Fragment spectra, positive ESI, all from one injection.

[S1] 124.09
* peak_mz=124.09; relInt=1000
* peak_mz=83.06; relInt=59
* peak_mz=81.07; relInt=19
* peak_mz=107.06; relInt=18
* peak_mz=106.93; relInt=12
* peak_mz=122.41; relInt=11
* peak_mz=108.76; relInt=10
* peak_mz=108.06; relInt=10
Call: The ion is C6H10N3+. This scan alone may not settle the call. Observed at 608 s.

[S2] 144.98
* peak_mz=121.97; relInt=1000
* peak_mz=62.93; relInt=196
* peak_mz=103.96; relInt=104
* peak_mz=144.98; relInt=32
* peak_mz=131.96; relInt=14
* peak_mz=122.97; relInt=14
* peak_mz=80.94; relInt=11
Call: Likely inorganic or metal-containing ion. This scan alone may not settle the call. Observed at 631 s.

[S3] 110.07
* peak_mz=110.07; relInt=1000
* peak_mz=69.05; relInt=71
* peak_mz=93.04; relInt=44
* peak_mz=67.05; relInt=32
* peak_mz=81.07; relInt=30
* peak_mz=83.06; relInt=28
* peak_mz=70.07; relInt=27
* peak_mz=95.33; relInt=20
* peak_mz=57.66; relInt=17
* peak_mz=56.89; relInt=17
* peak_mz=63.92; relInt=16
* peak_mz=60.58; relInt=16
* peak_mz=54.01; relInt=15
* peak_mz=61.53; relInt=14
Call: The ion is C5H8N3+. This scan alone may not settle the call. Observed at 635 s.

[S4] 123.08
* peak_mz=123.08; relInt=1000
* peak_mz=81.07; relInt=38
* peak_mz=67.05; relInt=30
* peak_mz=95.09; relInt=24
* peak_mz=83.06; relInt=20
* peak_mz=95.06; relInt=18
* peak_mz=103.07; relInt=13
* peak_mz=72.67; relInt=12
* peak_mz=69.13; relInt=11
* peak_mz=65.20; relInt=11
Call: Tentative composition C8H11O+. This scan alone may not settle the call. Observed at 665 s.
Chance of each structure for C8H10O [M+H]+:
2-Phenylethanol, OCCc1ccccc1: 0.08
4-Ethylphenol, CCc1ccc(O)cc1: 0.03
other: 0.89

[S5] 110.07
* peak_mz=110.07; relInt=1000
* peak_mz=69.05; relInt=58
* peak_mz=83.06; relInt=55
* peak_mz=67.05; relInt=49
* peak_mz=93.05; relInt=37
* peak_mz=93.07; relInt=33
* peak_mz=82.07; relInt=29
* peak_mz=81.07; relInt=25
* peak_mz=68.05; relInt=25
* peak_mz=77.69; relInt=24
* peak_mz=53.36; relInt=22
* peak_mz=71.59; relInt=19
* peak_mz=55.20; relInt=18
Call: Tentative composition C5H8N3+. This scan alone may not settle the call. Observed at 691 s.

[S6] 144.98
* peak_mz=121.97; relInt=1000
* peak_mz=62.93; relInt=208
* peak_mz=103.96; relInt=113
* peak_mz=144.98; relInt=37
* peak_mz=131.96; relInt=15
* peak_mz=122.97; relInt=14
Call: Likely inorganic or metal-containing ion. This scan alone may not settle the call. Observed at 691 s.

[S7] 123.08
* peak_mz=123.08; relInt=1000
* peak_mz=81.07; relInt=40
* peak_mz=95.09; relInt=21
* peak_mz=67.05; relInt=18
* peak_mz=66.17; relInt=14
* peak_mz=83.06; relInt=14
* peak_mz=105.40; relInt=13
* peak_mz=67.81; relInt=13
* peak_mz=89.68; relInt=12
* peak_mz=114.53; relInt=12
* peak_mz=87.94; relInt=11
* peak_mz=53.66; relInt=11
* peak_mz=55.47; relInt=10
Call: Tentative composition C8H11O+. This scan alone may not settle the call. Observed at 695 s.

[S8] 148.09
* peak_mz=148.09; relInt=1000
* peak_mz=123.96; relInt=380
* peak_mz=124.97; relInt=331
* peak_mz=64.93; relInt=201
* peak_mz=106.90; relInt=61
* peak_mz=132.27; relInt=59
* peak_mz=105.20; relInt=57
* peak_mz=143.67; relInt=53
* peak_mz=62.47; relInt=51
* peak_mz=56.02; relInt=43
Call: Tentative composition C8H10N3+. This scan alone may not settle the call. Observed at 704 s.

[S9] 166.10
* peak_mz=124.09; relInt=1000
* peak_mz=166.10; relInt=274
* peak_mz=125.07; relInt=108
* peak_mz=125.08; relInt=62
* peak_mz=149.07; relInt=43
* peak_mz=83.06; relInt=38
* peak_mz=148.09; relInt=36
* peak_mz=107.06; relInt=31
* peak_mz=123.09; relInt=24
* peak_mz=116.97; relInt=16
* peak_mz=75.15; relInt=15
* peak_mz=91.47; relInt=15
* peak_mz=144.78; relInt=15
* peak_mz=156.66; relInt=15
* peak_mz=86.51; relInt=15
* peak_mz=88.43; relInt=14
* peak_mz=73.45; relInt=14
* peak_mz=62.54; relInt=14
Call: Tentative composition C8H12N3O+. This scan alone may not settle the call. Observed at 706 s.

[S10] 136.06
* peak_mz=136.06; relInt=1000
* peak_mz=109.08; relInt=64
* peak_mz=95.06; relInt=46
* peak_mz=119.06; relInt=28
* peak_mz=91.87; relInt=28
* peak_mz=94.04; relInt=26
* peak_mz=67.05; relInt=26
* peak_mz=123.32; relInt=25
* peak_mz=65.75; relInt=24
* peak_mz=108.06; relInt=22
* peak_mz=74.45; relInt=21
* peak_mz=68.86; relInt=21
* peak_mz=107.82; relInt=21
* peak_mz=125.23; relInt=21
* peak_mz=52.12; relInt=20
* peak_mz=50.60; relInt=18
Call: The ion is C5H6N5+. This scan alone may not settle the call. Observed at 706 s.

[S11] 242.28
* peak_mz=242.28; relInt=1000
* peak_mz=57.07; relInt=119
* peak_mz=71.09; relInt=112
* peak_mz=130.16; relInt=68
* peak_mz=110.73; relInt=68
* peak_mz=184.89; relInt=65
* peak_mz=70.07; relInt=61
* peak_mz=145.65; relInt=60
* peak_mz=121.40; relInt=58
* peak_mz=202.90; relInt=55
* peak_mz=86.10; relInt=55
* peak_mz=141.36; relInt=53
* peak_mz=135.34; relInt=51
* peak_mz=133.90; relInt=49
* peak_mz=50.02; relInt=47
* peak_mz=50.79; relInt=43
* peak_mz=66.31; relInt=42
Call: The ion is C16H36N+. This scan alone may not settle the call. Observed at 707 s.

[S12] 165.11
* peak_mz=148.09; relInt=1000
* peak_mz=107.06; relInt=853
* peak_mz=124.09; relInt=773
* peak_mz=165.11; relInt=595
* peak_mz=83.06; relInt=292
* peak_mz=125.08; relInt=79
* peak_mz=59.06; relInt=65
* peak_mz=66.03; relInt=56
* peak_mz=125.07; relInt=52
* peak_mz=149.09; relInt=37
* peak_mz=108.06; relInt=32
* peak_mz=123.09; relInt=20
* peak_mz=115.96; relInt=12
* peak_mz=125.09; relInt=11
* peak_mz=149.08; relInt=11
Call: Tentative composition C8H13N4+. This scan alone may not settle the call. Observed at 708 s.

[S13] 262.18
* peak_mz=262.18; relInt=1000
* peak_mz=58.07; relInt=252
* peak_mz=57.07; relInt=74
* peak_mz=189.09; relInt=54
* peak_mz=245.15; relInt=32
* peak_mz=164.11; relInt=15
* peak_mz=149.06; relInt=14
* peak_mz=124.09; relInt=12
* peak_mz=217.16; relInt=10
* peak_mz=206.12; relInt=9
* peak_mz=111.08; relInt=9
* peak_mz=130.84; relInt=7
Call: The ion is C16H24NO2+. This scan alone may not settle the call. Observed at 708 s.

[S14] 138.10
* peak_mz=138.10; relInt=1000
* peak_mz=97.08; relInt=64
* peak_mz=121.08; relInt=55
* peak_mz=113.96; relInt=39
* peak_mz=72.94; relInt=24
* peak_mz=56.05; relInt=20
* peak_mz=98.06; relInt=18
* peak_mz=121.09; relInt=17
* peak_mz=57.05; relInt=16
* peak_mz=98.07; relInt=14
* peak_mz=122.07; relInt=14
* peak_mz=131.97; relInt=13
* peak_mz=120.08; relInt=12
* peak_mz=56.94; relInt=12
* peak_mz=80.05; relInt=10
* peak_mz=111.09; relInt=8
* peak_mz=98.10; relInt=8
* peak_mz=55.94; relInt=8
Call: The ion is C7H12N3+. This scan alone may not settle the call. Observed at 708 s.

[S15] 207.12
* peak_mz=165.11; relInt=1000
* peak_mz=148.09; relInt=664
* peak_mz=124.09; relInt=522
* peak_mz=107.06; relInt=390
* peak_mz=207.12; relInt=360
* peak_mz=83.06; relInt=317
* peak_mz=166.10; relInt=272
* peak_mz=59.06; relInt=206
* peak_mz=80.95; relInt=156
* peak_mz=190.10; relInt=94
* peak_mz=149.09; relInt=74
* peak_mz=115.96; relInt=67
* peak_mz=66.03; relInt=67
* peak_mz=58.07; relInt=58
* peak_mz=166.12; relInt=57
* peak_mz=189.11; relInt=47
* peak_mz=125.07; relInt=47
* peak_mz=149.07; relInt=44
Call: Likely formula C10H14N4O ([M+H]+, ion C10H15N4O+). This scan alone may not settle the call. Observed at 709 s.

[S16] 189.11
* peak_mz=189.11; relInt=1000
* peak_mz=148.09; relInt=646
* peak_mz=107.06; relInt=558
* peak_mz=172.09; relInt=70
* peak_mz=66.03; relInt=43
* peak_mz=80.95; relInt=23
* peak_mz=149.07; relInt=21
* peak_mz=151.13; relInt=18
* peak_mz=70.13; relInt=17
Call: The ion is C10H13N4+. This scan alone may not settle the call. Observed at 709 s.

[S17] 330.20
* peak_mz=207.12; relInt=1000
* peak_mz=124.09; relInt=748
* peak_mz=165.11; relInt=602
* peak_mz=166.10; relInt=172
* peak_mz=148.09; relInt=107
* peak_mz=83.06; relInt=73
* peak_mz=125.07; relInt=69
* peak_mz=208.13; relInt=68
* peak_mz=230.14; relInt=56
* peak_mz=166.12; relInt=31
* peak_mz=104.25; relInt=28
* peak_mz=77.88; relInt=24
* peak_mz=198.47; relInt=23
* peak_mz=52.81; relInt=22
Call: Tentative composition C16H24N7O+. Another ion of the same compound would help confirm this. Observed at 710 s.

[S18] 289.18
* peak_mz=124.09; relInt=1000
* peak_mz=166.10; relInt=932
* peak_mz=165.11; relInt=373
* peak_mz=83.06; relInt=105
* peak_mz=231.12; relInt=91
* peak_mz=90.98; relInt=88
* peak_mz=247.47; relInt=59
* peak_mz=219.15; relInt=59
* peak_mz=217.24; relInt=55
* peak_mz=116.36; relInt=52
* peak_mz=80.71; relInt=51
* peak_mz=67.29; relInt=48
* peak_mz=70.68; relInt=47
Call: Likely formula C14H20N6O ([M+H]+, ion C14H21N6O+). This scan alone may not settle the call. Observed at 710 s.

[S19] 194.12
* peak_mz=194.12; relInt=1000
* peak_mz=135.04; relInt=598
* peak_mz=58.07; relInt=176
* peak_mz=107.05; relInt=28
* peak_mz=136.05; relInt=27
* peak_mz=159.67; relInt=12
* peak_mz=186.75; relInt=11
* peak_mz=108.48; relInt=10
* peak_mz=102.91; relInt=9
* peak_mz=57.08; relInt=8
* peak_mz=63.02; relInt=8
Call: Likely formula C11H16NO2 ([M]+, ion C11H16NO2+). This scan alone may not settle the call. Observed at 710 s.
Chance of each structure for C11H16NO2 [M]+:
(4-carboxyphenyl)methyl-trimethylazanium, C[N+](C)(C)Cc1ccc(C(=O)O)cc1: 0.41
(3-carboxyphenyl)methyl-trimethylazanium, C[N+](C)(C)Cc1cccc(C(=O)O)c1: 0.04
other: 0.55

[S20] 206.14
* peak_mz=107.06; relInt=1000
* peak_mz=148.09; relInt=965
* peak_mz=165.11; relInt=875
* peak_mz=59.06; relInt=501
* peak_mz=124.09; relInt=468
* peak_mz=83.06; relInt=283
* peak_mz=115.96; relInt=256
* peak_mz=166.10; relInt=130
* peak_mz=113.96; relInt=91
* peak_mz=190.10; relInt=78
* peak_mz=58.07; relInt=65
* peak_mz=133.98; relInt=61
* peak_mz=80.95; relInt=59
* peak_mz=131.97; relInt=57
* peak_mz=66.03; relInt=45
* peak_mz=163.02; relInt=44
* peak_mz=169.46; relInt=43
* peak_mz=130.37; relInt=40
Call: Tentative composition C10H16N5+. This scan alone may not settle the call. Observed at 711 s.

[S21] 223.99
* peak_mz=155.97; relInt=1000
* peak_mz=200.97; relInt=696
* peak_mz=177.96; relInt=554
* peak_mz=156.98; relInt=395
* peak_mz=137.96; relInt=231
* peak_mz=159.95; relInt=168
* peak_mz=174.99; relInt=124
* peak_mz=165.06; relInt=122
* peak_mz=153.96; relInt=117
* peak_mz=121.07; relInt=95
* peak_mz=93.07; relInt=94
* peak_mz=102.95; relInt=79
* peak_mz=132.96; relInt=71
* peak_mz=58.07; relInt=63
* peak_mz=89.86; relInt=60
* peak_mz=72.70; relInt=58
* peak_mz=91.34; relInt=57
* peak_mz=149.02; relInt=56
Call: Likely inorganic or metal-containing ion. This scan alone may not settle the call. Observed at 712 s.

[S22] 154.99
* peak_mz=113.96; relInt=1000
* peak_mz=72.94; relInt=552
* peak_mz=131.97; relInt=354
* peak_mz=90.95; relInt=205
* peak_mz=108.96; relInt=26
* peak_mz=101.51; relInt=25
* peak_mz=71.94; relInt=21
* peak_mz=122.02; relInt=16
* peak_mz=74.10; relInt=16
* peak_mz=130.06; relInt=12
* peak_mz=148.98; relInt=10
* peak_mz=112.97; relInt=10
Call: Likely inorganic or metal-containing ion. This scan alone may not settle the call. Observed at 713 s.

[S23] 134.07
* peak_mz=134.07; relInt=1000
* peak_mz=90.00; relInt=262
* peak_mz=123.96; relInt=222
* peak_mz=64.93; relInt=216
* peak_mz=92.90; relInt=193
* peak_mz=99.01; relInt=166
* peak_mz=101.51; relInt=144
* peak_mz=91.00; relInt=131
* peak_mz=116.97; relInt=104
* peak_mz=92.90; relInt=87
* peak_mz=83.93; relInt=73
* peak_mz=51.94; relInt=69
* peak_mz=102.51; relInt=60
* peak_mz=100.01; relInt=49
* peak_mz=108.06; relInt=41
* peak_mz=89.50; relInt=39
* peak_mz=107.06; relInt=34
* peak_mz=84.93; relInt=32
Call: The ion is C7H8N3+. This scan alone may not settle the call. Observed at 714 s.

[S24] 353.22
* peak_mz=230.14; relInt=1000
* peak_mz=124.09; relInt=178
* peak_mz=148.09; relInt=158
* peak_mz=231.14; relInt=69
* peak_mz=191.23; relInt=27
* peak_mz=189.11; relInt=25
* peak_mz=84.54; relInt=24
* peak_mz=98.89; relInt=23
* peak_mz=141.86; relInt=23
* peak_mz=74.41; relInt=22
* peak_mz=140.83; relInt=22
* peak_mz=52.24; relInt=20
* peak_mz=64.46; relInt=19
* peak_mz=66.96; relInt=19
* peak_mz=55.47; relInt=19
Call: Reads as magnesium adduct ion (MgC13H35N3O4S+). This scan alone may not settle the call. Observed at 715 s.

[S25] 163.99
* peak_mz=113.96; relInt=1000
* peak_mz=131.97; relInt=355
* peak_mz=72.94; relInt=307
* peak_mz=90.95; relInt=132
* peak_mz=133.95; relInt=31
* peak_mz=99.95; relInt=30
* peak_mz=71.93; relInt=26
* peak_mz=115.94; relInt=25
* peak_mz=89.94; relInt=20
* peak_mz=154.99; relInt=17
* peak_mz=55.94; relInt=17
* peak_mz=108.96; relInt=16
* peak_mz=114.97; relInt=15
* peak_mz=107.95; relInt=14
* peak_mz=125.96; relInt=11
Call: Likely inorganic or metal-containing ion. This scan alone may not settle the call. Observed at 715 s.

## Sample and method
MS platform: Q Exactive
Sample: method: C18 RP, positive, Q Exactive; run type: blank
Title: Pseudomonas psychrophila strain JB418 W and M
